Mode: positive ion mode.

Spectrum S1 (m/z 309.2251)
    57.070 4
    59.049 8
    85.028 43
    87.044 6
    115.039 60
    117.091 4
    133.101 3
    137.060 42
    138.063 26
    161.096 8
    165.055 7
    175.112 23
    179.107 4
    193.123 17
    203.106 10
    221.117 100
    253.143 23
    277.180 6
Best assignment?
Fragments with one fitting formula: 87.044 C4H7O2+, 85.028 C4H5O2+, 59.049 C3H7O+. Elutes at 21.2 min.

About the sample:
Method: laboratory 24
Run type: pooled QC
Project: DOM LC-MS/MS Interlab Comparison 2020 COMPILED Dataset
